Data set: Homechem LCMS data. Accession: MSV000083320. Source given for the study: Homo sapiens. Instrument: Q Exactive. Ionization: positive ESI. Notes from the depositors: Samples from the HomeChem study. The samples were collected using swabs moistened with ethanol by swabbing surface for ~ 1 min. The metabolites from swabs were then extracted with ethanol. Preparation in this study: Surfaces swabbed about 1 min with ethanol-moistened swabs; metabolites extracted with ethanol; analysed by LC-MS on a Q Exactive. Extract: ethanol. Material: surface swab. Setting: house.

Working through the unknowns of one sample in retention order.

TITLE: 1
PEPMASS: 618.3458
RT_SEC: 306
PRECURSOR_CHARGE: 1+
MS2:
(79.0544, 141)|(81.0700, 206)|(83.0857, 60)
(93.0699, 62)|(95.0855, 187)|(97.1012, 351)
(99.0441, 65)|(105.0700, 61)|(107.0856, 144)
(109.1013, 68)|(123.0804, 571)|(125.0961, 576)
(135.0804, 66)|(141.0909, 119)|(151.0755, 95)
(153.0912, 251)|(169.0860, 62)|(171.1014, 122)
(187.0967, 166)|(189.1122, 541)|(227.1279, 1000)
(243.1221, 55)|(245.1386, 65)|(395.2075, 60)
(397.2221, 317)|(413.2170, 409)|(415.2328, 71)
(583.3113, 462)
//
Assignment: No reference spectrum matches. Formula: undetermined. Fragments with one fitting formula: 153.0912 C9H13O2+, 125.0961 C8H13O+, 123.0804 C8H11O+, 107.0856 C8H11+, 97.1012 C7H13+, 95.0855 C7H11+, 81.0700 C6H9+, 79.0544 C6H7+.

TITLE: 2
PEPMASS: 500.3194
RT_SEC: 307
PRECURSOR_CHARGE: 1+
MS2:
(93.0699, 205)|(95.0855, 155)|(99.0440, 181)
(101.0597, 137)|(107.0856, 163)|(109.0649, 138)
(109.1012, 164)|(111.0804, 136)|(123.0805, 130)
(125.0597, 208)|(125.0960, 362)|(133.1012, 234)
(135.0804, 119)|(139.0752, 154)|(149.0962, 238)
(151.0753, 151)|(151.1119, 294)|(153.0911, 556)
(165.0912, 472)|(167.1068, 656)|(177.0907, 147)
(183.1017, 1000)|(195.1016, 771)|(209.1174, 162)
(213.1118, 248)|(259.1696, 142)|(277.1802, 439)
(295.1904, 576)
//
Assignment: Best ion formula, uncertain: C26H46NO8+. This scan alone may not settle the call.

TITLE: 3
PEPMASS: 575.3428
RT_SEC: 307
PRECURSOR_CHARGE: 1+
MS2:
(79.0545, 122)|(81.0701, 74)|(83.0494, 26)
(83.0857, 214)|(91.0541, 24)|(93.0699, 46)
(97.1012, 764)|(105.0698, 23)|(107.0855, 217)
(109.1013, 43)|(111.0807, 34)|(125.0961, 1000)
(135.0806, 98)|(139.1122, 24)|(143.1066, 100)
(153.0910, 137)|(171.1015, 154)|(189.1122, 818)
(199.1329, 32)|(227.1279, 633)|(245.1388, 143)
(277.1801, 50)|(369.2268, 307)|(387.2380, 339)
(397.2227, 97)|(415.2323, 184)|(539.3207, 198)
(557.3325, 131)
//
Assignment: Fragments: 189.1122 C9H17O4+, 125.0961 C8H13O+, 97.1012 C7H13+. Best ion formula, uncertain: C29H51O11+.

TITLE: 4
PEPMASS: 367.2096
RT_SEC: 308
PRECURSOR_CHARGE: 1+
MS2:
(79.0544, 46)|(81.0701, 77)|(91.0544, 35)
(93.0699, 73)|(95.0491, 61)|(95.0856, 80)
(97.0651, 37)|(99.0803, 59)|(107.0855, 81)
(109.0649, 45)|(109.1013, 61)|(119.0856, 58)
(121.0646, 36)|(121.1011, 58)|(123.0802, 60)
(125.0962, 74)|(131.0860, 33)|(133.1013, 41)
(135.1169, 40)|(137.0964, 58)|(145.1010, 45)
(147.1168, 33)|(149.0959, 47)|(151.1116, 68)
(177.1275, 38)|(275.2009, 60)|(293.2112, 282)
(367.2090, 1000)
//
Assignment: Ion C18H32NaO6+, likely [M+Na]+ of C18H32O6; structure open. This scan alone may not settle the call.

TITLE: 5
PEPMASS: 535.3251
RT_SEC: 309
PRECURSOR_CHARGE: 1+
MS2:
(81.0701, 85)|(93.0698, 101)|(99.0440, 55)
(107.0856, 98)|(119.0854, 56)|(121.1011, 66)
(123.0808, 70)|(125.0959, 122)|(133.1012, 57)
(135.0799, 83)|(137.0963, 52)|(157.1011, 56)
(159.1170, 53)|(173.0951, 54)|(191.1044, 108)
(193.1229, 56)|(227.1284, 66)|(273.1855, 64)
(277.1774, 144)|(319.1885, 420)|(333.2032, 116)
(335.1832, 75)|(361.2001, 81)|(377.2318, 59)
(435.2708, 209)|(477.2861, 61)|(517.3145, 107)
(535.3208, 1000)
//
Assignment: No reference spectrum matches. Candidate ion formulas, none certain: C28H48NaO8+ (96% of fragment height). Losses from the precursor: H2O to 517.3145. Fragments with one fitting formula: 133.1012 C10H13+, 125.0959 C8H13O+, 123.0808 C8H11O+, 121.1011 C9H13+, 119.0854 C9H11+, 107.0856 C8H11+, 93.0698 C7H9+, 81.0701 C6H9+.

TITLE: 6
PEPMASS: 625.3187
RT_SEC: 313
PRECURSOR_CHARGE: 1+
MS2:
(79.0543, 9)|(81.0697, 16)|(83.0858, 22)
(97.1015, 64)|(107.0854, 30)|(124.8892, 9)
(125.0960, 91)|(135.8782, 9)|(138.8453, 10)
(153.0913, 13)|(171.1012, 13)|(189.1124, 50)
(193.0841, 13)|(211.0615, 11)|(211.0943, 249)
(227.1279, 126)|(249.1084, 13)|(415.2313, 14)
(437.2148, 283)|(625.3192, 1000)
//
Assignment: Fragments: 437.2148 C21H34NaO8+, 227.1279 C12H19O4+, 211.0943 C9H16NaO4+, 125.0960 C8H13O+. Best ion formula, uncertain: C30H50NaO12+.

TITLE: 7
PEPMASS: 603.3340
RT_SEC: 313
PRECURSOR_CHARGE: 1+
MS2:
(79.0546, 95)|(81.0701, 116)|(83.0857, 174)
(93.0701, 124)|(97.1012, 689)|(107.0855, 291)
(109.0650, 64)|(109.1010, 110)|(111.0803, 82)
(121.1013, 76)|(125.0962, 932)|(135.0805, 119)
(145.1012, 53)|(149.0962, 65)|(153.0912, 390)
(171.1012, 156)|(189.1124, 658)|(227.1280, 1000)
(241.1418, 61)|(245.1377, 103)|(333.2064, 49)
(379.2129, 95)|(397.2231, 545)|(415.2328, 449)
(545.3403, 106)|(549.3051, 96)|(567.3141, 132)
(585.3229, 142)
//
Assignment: Best ion formula, uncertain: C30H51O12+.

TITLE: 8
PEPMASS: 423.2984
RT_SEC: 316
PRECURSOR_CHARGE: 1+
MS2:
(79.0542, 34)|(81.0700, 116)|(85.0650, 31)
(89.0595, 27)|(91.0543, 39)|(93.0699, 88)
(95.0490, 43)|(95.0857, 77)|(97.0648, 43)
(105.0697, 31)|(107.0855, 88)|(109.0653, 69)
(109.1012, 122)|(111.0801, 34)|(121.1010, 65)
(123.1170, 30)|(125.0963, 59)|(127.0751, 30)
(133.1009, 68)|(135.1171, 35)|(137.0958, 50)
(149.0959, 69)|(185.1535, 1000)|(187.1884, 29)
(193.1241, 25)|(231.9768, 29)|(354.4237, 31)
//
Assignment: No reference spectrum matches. Formula: undetermined. Fragments with one fitting formula: 149.0959 C10H13O+, 133.1009 C10H13+, 109.1012 C8H13+, 109.0653 C7H9O+, 107.0855 C8H11+, 95.0857 C7H11+, 93.0699 C7H9+, 81.0700 C6H9+.

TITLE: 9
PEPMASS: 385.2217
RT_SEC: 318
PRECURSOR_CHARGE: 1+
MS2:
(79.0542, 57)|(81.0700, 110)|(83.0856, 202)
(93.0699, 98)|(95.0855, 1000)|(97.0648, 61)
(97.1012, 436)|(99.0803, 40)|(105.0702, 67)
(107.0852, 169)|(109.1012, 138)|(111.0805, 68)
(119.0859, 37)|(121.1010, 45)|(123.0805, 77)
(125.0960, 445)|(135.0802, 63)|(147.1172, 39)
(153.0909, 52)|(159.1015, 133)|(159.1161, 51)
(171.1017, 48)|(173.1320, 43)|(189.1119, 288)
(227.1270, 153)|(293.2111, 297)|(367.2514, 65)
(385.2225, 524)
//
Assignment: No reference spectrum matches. Candidate ion formulas, none certain: C20H33O7+ (97% of fragment height). If C20H33O7+: peaks explained: 125.0960 C8H13O+, 97.1012 C7H13+, 95.0855 C7H11+.

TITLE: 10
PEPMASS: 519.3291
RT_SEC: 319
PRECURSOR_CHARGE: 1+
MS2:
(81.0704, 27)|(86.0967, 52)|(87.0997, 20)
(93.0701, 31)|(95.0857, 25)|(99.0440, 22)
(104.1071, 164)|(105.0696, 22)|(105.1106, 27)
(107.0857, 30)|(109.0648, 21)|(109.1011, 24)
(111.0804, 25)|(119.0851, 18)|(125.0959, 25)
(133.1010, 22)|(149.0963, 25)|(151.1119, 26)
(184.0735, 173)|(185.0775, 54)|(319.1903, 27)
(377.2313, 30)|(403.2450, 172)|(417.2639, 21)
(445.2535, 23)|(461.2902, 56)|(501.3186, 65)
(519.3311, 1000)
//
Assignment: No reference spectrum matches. Formula: undetermined. Losses from the precursor: H2O to 501.3186. Fragments with one fitting formula: 151.1119 C10H15O+, 125.0959 C8H13O+, 107.0857 C8H11+, 104.1071 C5H14NO+, 95.0857 C7H11+, 93.0701 C7H9+, 86.0967 C5H12N+, 81.0704 C6H9+.

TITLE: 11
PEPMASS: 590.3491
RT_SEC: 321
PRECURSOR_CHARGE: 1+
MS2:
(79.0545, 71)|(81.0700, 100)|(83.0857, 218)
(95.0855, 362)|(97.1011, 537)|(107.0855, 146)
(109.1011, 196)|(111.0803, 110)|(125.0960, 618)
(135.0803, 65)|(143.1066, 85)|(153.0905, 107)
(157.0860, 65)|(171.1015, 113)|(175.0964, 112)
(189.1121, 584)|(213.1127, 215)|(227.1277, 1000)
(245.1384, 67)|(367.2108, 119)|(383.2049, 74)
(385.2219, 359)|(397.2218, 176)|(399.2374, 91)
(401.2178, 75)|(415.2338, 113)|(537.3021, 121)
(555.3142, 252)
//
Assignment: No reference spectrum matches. Formula: undetermined. Fragments with one fitting formula: 171.1015 C9H15O3+, 125.0960 C8H13O+, 111.0803 C7H11O+, 109.1011 C8H13+, 107.0855 C8H11+, 97.1011 C7H13+, 95.0855 C7H11+, 83.0857 C6H11+.

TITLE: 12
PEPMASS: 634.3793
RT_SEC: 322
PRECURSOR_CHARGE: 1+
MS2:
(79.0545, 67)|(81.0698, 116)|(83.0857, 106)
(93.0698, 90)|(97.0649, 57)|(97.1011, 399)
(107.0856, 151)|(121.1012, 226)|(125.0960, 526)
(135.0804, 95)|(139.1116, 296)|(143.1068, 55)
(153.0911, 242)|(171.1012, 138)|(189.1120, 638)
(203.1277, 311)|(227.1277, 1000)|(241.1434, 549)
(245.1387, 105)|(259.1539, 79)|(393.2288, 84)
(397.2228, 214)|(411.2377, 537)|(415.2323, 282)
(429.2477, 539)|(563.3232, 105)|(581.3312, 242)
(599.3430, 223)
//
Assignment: Assigned ions: 241.1434 C13H21O4+, 227.1277 C12H19O4+, 189.1120 C9H17O4+. Best ion formula, uncertain: C31H56NO12+.

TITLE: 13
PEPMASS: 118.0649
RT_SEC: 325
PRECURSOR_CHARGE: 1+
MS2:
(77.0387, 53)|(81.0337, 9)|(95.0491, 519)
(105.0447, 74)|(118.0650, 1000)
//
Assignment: Best ion formula, uncertain: C8H8N+.

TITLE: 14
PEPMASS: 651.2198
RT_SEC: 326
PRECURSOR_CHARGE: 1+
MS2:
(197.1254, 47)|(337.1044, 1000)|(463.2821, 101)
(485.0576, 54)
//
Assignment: Best ion formula, uncertain: C36H36NaO10+.

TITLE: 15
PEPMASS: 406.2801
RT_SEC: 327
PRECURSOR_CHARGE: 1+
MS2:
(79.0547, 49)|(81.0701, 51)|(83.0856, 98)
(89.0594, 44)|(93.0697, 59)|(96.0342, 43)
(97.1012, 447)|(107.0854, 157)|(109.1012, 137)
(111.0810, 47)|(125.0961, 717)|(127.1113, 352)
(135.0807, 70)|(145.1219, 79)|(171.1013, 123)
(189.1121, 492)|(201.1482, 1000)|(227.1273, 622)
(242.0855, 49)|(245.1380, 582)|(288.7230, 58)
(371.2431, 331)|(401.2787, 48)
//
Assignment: Peaks explained: 245.1380 C12H21O5+, 201.1482 C11H21O3+, 125.0961 C8H13O+. Best ion formula, uncertain: C20H40NO7+.
